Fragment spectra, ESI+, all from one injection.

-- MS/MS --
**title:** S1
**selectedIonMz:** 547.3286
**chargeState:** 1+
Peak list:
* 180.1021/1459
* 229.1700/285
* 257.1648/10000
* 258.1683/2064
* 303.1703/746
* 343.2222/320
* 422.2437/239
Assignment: Tentative formulas, best first: C32H43N4O4+ (87% of fragment height). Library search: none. Retention time: 5.7 min.

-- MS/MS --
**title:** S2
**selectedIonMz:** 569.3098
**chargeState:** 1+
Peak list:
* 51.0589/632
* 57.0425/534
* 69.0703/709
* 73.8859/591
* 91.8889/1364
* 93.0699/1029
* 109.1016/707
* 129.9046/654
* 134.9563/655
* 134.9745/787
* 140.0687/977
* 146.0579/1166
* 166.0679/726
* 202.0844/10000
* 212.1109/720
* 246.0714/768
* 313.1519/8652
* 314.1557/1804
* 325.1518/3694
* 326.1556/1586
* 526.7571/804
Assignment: Ion formula probably C32H42N4NaO4+. Retention time: 5.7 min.
Peak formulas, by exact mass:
- m/z 325.1518 C17H22N2NaO3+
- m/z 313.1519 C16H22N2NaO3+
- m/z 202.0844 C10H13NNaO2+
- m/z 146.0579 C7H9NNaO+
- m/z 140.0687 C5H11NNaO2+
- m/z 109.1016 C8H13+
- m/z 93.0699 C7H9+
- m/z 69.0703 C5H9+

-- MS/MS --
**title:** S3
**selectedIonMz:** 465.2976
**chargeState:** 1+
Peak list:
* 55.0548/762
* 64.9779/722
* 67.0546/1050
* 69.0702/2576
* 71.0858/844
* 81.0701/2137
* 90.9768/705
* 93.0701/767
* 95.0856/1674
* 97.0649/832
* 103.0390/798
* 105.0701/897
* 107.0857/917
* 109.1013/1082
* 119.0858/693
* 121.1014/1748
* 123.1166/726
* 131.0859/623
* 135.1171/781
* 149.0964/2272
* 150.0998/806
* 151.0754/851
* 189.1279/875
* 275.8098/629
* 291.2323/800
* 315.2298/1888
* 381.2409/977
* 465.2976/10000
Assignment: Low-mass fragments fit 149.0964 C10H13O+, 135.1171 C10H15+, 131.0859 C10H11+, 123.1166 C9H15+, 121.1014 C9H13+, 119.0858 C9H11+, 109.1013 C8H13+, 107.0857 C8H11+, 105.0701 C8H9+, 103.0390 C4H7O3+, 97.0649 C6H9O+, 95.0856 C7H11+, 93.0701 C7H9+, 81.0701 C6H9+, 71.0858 C5H11+, 69.0702 C5H9+, 67.0546 C5H7+, 55.0548 C4H7+. Tentative formulas, best first: C28H42NaO4+ (96% of fragment height). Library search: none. Retention time: 5.7 min.

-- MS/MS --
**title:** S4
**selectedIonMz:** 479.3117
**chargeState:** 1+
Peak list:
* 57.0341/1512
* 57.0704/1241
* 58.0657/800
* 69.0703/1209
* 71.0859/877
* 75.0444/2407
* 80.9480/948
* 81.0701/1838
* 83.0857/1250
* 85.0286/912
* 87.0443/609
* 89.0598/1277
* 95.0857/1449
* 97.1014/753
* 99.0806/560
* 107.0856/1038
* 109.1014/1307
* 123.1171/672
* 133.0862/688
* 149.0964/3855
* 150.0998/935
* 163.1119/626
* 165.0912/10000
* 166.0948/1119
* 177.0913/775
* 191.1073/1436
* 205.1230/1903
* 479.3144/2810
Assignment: Ion formula probably C26H43N2O6+. Retention time: 5.7 min.
Peak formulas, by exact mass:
- m/z 479.3144 C26H43N2O6+ precursor
- m/z 205.1230 C13H17O2+
- m/z 191.1073 C12H15O2+
- m/z 177.0913 C11H13O2+
- m/z 165.0912 C10H13O2+
- m/z 163.1119 C11H15O+
- m/z 149.0964 C10H13O+
- m/z 123.1171 C9H15+
- m/z 109.1014 C8H13+
- m/z 107.0856 C8H11+
- m/z 99.0806 C6H11O+
- m/z 97.1014 C7H13+
- m/z 95.0857 C7H11+
- m/z 87.0443 C4H7O2+
- m/z 85.0286 C4H5O2+
- m/z 83.0857 C6H11+
- m/z 81.0701 C6H9+
- m/z 75.0444 C3H7O2+
- m/z 71.0859 C5H11+
- m/z 69.0703 C5H9+
- m/z 58.0657 C3H8N+
- m/z 57.0704 C4H9+
- m/z 57.0341 C3H5O+

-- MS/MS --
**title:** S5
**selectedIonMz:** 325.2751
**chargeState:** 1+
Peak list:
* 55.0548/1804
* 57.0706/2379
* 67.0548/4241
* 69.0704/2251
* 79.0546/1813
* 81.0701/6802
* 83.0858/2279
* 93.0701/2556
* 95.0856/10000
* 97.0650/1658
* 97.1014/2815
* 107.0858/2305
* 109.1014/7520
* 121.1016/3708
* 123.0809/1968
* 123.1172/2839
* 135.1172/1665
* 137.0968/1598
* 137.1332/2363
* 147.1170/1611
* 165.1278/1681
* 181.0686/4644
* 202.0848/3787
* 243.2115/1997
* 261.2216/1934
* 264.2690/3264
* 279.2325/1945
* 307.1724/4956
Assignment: Ion formula probably C20H37O3+. This scan alone may not settle the call. Retention time: 5.7 min.
Peak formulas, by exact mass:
- m/z 279.2325 C18H31O2+ loss of C2H6O
- m/z 261.2216 C18H29O+ loss of C2H8O2
- m/z 243.2115 C18H27+ loss of C2H10O3
- m/z 165.1278 C11H17O+ loss of C9H20O2
- m/z 147.1170 C11H15+ loss of C9H22O3
- m/z 137.1332 C10H17+ loss of C10H20O3
- m/z 137.0968 C9H13O+ loss of C11H24O2
- m/z 135.1172 C10H15+ loss of C10H22O3
- m/z 123.1172 C9H15+
- m/z 123.0809 C8H11O+
- m/z 121.1016 C9H13+
- m/z 109.1014 C8H13+
- m/z 107.0858 C8H11+
- m/z 97.1014 C7H13+
- m/z 97.0650 C6H9O+
- m/z 95.0856 C7H11+
- m/z 93.0701 C7H9+
- m/z 83.0858 C6H11+
- m/z 81.0701 C6H9+
- m/z 79.0546 C6H7+
- m/z 69.0704 C5H9+
- m/z 67.0548 C5H7+
- m/z 57.0706 C4H9+
- m/z 55.0548 C4H7+

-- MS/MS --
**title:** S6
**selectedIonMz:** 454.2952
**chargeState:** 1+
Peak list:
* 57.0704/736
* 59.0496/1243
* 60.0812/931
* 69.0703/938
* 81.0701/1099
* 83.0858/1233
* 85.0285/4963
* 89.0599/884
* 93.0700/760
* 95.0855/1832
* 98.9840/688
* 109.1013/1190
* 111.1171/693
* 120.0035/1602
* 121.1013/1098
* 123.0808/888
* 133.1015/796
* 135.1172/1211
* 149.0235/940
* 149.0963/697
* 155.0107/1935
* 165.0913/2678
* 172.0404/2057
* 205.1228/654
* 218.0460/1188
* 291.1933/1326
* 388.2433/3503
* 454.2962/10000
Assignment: Low-mass fragments fit 149.0963 C10H13O+, 135.1172 C10H15+, 133.1015 C10H13+, 123.0808 C8H11O+, 121.1013 C9H13+, 111.1171 C8H15+, 109.1013 C8H13+, 95.0855 C7H11+, 93.0700 C7H9+, 89.0599 C4H9O2+, 85.0285 C4H5O2+, 83.0858 C6H11+, 81.0701 C6H9+, 69.0703 C5H9+, 60.0812 C3H10N+, 59.0496 C3H7O+, 57.0704 C4H9+. Possible markers: 89.0599 (polyethylene glycol unit), 85.0285 (the acylcarnitine marker). No formula scored well. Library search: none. Retention time: 5.8 min.

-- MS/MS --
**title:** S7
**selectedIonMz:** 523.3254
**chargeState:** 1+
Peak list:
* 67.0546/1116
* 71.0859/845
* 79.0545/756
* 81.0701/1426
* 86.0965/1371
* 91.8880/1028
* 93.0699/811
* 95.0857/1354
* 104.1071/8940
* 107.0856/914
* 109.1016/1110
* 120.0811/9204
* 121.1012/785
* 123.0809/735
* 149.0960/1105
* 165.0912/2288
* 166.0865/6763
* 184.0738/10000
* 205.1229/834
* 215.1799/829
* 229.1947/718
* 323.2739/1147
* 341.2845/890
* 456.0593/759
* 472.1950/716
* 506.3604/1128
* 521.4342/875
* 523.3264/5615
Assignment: Low-mass fragments fit 149.0960 C10H13O+, 123.0809 C8H11O+, 121.1012 C9H13+, 120.0811 C8H10N+, 109.1016 C8H13+, 107.0856 C8H11+, 104.1071 C5H14NO+, 95.0857 C7H11+, 93.0699 C7H9+, 86.0965 C5H12N+, 81.0701 C6H9+, 79.0545 C6H7+, 71.0859 C5H11+, 67.0546 C5H7+. Possible markers: 120.0811 (phenylalanine immonium), 104.1071 (choline). No formula scored well. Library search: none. Retention time: 5.8 min.

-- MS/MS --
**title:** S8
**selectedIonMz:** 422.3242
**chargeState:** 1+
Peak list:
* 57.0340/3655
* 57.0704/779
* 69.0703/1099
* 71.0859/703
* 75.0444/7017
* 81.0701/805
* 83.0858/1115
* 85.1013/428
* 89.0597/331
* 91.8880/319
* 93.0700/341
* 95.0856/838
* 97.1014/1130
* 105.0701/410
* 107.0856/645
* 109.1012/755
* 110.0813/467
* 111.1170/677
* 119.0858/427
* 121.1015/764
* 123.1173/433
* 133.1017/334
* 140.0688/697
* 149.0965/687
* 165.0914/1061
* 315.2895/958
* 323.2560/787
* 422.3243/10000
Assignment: Ion C23H45NNaO4+, likely [M+Na]+ of C23H45NO4; structure open. Another ion of the same compound would help confirm this. Retention time: 5.8 min.
Peak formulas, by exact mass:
- m/z 422.3243 C23H45NNaO4+ precursor
- m/z 323.2560 C18H36NaO3+ loss of C5H9NO
- m/z 315.2895 C19H39O3+ loss of C4H6NNaO
- m/z 165.0914 C10H13O2+
- m/z 149.0965 C10H13O+
- m/z 140.0688 C5H11NNaO2+
- m/z 133.1017 C10H13+
- m/z 123.1173 C9H15+
- m/z 121.1015 C9H13+
- m/z 119.0858 C9H11+
- m/z 111.1170 C8H15+
- m/z 109.1012 C8H13+
- m/z 107.0856 C8H11+
- m/z 105.0701 C8H9+
- m/z 97.1014 C7H13+
- m/z 95.0856 C7H11+
- m/z 93.0700 C7H9+
- m/z 85.1013 C6H13+
- m/z 83.0858 C6H11+
- m/z 81.0701 C6H9+
- m/z 75.0444 C3H7O2+
- m/z 71.0859 C5H11+
- m/z 69.0703 C5H9+
- m/z 57.0704 C4H9+
- m/z 57.0340 C3H5O+

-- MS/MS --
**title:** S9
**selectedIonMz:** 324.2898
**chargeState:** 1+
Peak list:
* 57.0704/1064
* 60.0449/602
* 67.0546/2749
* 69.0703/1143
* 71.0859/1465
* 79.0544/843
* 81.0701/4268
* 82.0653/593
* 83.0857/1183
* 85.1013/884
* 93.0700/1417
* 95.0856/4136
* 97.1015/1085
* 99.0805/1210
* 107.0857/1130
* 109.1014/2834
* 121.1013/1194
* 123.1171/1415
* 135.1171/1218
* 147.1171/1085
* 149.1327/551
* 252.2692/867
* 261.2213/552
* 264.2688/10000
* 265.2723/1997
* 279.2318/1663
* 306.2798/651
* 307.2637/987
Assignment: Likely the lipid Cer 20:1;O2 (C20H39NO3, [M+H-H2O]+). Retention time: 5.8 min.
Peak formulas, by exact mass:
- m/z 307.2637 C20H35O2+ loss of NH3
- m/z 306.2798 C20H36NO+ loss of H2O
- m/z 279.2318 C18H31O2+ loss of C2H7N
- m/z 264.2688 C18H34N+ loss of C2H4O2
- m/z 261.2213 C18H29O+ loss of C2H9NO
- m/z 252.2692 C17H34N+ loss of C3H4O2
- m/z 149.1327 C11H17+ loss of C9H21NO2
- m/z 147.1171 C11H15+ loss of C9H23NO2
- m/z 135.1171 C10H15+ loss of C10H23NO2
- m/z 123.1171 C9H15+
- m/z 121.1013 C9H13+
- m/z 109.1014 C8H13+
- m/z 107.0857 C8H11+
- m/z 99.0805 C6H11O+
- m/z 97.1015 C7H13+
- m/z 95.0856 C7H11+
- m/z 93.0700 C7H9+
- m/z 85.1013 C6H13+
- m/z 83.0857 C6H11+
- m/z 82.0653 C5H8N+
- m/z 81.0701 C6H9+
- m/z 79.0544 C6H7+
- m/z 71.0859 C5H11+
- m/z 69.0703 C5H9+
- m/z 67.0546 C5H7+
- m/z 60.0449 C2H6NO+
- m/z 57.0704 C4H9+

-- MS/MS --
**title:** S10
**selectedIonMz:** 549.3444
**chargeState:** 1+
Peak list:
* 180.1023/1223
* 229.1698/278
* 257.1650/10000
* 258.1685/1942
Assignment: Tentative formulas, best first: C32H45N4O4+ (72% of fragment height). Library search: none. Retention time: 5.9 min.

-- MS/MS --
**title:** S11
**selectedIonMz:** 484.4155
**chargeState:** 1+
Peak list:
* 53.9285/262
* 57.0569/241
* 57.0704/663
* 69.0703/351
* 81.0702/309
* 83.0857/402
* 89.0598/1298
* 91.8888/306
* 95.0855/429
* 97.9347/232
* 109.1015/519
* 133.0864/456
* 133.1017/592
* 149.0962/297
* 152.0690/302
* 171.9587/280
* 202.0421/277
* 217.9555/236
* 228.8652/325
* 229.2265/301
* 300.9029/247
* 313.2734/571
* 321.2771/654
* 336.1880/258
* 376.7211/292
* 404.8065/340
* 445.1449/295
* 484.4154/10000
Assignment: Ion formula probably C32H54NO2+. Retention time: 5.9 min.

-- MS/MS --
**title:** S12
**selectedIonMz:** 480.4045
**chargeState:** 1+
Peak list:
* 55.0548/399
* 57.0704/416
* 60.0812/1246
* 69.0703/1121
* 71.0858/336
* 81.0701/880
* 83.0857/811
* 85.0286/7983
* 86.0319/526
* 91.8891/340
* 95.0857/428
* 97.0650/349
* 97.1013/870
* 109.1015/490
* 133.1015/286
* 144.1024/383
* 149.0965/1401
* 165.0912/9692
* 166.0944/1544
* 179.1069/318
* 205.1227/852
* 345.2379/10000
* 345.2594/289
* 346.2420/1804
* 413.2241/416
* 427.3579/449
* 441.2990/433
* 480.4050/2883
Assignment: Ion C29H54NO4+, likely [M+NH4]+ of C29H50O4; structure open. Retention time: 5.9 min.
Peak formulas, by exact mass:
- m/z 480.4050 C29H54NO4+ precursor
- m/z 427.3579 C29H47O2+ loss of 2 H2O + NH3
- m/z 205.1227 C13H17O2+
- m/z 165.0912 C10H13O2+
- m/z 149.0965 C10H13O+
- m/z 109.1015 C8H13+
- m/z 97.1013 C7H13+
- m/z 95.0857 C7H11+
- m/z 85.0286 C4H5O2+
- m/z 83.0857 C6H11+
- m/z 81.0701 C6H9+
- m/z 69.0703 C5H9+
- m/z 57.0704 C4H9+
Ranked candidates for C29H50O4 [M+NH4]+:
- Cc1c(C)c2c(c(C)c1O)CCC(C)(CCCC(C)CCCC(C)(O)CCCC(C)(C)O)O2 (0.30)
- Cc1c(C)c2c(c(C)c1O)CCC(C)(CCCC(C)CC(O)CC(C)CCCC(C)(C)O)O2 (0.05)
- not listed (0.65)

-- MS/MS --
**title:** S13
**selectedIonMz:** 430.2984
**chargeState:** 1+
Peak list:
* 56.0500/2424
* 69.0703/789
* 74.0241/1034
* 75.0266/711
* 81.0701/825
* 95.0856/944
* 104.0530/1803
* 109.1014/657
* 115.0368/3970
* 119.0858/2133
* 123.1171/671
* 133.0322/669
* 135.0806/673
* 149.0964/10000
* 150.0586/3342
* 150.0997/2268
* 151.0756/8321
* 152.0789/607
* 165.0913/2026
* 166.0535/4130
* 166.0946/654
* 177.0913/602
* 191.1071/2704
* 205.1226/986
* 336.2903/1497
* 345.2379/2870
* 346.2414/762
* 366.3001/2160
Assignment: Ion C23H44NO4S+, likely [M+H]+ of C23H43NO4S; structure open. This scan alone may not settle the call. Retention time: 5.9 min.
Peak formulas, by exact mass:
- m/z 366.3001 C22H40NO3+ loss of CH4OS
- m/z 336.2903 C21H38NO2+ loss of C2H6O2S
- m/z 205.1226 C13H17O2+
- m/z 191.1071 C12H15O2+
- m/z 177.0913 C11H13O2+
- m/z 166.0535 C5H12NO3S+
- m/z 165.0913 C10H13O2+
- m/z 151.0756 C9H11O2+
- m/z 150.0586 C5H12NO2S+
- m/z 149.0964 C10H13O+
- m/z 135.0806 C9H11O+
- m/z 133.0322 C5H9O2S+
- m/z 123.1171 C9H15+
- m/z 119.0858 C9H11+
- m/z 109.1014 C8H13+
- m/z 104.0530 C4H10NS+
- m/z 95.0856 C7H11+
- m/z 81.0701 C6H9+
- m/z 75.0266 C3H7S+
- m/z 74.0241 C2H4NO2+
- m/z 69.0703 C5H9+
- m/z 56.0500 C3H6N+

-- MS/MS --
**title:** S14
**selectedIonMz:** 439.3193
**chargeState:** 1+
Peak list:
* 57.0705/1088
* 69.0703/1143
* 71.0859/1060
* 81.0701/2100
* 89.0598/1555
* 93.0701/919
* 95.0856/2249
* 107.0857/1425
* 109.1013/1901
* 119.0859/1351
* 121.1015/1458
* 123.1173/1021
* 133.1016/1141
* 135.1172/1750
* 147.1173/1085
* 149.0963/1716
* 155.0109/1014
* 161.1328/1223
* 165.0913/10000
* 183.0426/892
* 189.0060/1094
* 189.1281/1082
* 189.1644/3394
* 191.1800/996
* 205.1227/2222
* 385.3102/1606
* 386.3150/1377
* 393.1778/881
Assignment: Ion formula probably C27H44NaO3+. Another ion of the same compound would help confirm this. Retention time: 6.0 min.
Peak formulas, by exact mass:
- m/z 385.3102 C26H41O2+ loss of CH3NaO
- m/z 205.1227 C13H17O2+
- m/z 191.1800 C14H23+
- m/z 189.1644 C14H21+
- m/z 189.1281 C13H17O+
- m/z 183.0426 C10H8NaO2+
- m/z 165.0913 C10H13O2+
- m/z 161.1328 C12H17+
- m/z 149.0963 C10H13O+
- m/z 147.1173 C11H15+
- m/z 135.1172 C10H15+
- m/z 133.1016 C10H13+
- m/z 123.1173 C9H15+
- m/z 121.1015 C9H13+
- m/z 119.0859 C9H11+
- m/z 109.1013 C8H13+
- m/z 107.0857 C8H11+
- m/z 95.0856 C7H11+
- m/z 93.0701 C7H9+
- m/z 81.0701 C6H9+
- m/z 71.0859 C5H11+
- m/z 69.0703 C5H9+
- m/z 57.0705 C4H9+

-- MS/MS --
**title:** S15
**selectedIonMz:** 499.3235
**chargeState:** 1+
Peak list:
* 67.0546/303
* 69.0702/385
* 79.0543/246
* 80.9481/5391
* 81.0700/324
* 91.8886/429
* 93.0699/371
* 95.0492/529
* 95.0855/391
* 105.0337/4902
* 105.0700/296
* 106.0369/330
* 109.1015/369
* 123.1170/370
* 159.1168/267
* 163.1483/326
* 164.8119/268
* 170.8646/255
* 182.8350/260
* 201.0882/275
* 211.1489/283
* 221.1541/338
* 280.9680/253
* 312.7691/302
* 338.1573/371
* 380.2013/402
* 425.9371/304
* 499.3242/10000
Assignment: Low-mass fragments fit 163.1483 C12H19+, 123.1170 C9H15+, 109.1015 C8H13+, 105.0700 C8H9+, 95.0855 C7H11+, 95.0492 C6H7O+, 93.0699 C7H9+, 81.0700 C6H9+, 69.0702 C5H9+, 67.0546 C5H7+. No formula scored well. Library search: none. Retention time: 6.0 min.

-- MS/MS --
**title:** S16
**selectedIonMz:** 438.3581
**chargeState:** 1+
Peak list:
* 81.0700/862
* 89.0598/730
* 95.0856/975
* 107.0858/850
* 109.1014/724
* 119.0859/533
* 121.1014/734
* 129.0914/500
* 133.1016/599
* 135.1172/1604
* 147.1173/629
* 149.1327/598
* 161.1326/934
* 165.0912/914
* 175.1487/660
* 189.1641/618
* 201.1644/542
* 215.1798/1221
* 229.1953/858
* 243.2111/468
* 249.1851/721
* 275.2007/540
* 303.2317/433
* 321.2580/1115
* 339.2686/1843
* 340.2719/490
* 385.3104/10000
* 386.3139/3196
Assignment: [M+NH4]+ of C26H44O4; probably CCOC(=O)CCC(C)C1CCC2C3CCC4CC(O)CCC4(C)C3CC(O)C12C or a near isomer. Retention time: 6.1 min.
Peak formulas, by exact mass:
- m/z 385.3104 C26H41O2+ loss of 2 H2O + NH3
- m/z 339.2686 C24H35O+ loss of C2H13NO3
- m/z 321.2580 C24H33+ loss of C2H15NO4
- m/z 249.1851 C16H25O2+ loss of C10H23NO2
- m/z 229.1953 C17H25+
- m/z 215.1798 C16H23+
- m/z 201.1644 C15H21+
- m/z 189.1641 C14H21+
- m/z 175.1487 C13H19+
- m/z 165.0912 C10H13O2+
- m/z 161.1326 C12H17+
- m/z 149.1327 C11H17+
- m/z 147.1173 C11H15+
- m/z 135.1172 C10H15+
- m/z 133.1016 C10H13+
- m/z 129.0914 C7H13O2+
- m/z 121.1014 C9H13+
- m/z 119.0859 C9H11+
- m/z 109.1014 C8H13+
- m/z 107.0858 C8H11+
- m/z 95.0856 C7H11+
- m/z 81.0700 C6H9+
Ranked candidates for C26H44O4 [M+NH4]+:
- CCOC(=O)CCC(C)C1CCC2C3CCC4CC(O)CCC4(C)C3CC(O)C12C (0.36)
- CCOC(=O)CCC(C)C1CCC2C3C(O)CC4CC(O)CCC4(C)C3CCC12C (0.04)
- CCC1(O)CC2CC(O)CCC2(C)C2CCC3(C)C(C(C)CCC(=O)O)CCC3C21 (0.04)
- not listed (0.56)

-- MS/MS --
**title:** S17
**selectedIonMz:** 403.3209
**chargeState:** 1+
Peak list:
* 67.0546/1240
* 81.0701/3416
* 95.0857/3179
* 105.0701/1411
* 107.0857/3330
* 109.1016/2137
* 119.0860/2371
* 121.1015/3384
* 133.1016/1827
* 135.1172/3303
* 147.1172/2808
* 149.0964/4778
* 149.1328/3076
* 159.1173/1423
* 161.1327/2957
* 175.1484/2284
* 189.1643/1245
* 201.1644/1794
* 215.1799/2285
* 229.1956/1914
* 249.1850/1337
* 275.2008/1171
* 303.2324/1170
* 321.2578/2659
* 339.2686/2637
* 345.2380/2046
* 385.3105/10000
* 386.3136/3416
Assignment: [M+H-H2O]+ of C26H44O4; a weak lead is CCOC(=O)CCC(C)C1CCC2C3CC(O)C4CC(O)CCC4(C)C3CCC12C or something close to it. Retention time: 6.1 min.
Peak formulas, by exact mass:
- m/z 385.3105 C26H41O2+ loss of H2O
- m/z 339.2686 C24H35O+ loss of C2H8O2
- m/z 321.2578 C24H33+ loss of C2H10O3
- m/z 303.2324 C20H31O2+ loss of C6H12O
- m/z 275.2008 C18H27O2+ loss of C8H16O
- m/z 249.1850 C16H25O2+ loss of C10H18O
- m/z 229.1956 C17H25+ loss of C9H18O3
- m/z 215.1799 C16H23+ loss of C10H20O3
- m/z 201.1644 C15H21+
- m/z 189.1643 C14H21+
- m/z 175.1484 C13H19+
- m/z 161.1327 C12H17+
- m/z 159.1173 C12H15+
- m/z 149.1328 C11H17+
- m/z 149.0964 C10H13O+
- m/z 147.1172 C11H15+
- m/z 135.1172 C10H15+
- m/z 133.1016 C10H13+
- m/z 121.1015 C9H13+
- m/z 119.0860 C9H11+
- m/z 109.1016 C8H13+
- m/z 107.0857 C8H11+
- m/z 105.0701 C8H9+
- m/z 95.0857 C7H11+
- m/z 81.0701 C6H9+
- m/z 67.0546 C5H7+
Ranked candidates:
- CCOC(=O)CCC(C)C1CCC2C3CC(O)C4CC(O)CCC4(C)C3CCC12C as [M+H-H2O]+ (0.42)
- CCOC(=O)CCC(C)C1CCC2C3CC=C4CC(O)CCC4(C)C3CCC12C as [M+H]+ (0.16)
- CCOC(=O)CCC(C)C1CCC2C3C(O)CC4CC(O)CCC4(C)C3CCC12C as [M+H-H2O]+ (0.12)
- CCOC(=O)CCC(C)C1CCC2C3CCC4CC(O)CCC4(C)C3CC(O)C12C as [M+H-H2O]+ (0.06)
- not listed (0.24)

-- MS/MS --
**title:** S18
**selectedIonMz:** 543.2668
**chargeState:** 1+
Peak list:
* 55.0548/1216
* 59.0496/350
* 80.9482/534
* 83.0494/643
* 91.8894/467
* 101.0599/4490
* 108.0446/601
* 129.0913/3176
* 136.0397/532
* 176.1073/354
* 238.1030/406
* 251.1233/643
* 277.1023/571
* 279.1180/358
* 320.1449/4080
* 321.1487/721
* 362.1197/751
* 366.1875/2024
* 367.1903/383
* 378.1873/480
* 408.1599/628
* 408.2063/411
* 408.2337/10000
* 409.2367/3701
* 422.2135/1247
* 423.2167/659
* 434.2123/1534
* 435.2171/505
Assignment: Low-mass fragments fit 129.0913 C7H13O2+, 108.0446 C6H6NO+, 101.0599 C5H9O2+, 83.0494 C5H7O+, 55.0548 C4H7+. No formula scored well. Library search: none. Retention time: 6.1 min.

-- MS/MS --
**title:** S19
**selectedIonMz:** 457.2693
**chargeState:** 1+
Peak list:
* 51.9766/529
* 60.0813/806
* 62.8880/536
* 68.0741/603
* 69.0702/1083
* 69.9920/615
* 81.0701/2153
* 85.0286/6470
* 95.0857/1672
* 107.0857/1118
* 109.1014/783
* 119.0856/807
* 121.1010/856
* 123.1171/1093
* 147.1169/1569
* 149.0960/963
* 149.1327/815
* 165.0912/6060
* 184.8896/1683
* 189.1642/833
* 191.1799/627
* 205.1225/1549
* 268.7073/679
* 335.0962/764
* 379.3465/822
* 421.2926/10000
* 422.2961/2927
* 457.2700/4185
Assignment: Losses from the precursor: HCl to 421.2926. Low-mass fragments fit 149.1327 C11H17+, 149.0960 C10H13O+, 147.1169 C11H15+, 123.1171 C9H15+, 121.1010 C9H13+, 119.0856 C9H11+, 109.1014 C8H13+, 107.0857 C8H11+, 95.0857 C7H11+, 85.0286 C4H5O2+, 81.0701 C6H9+, 69.0702 C5H9+, 60.0813 C3H10N+. Possible markers: 85.0286 (the acylcarnitine marker). No formula scored well. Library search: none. Retention time: 6.2 min.

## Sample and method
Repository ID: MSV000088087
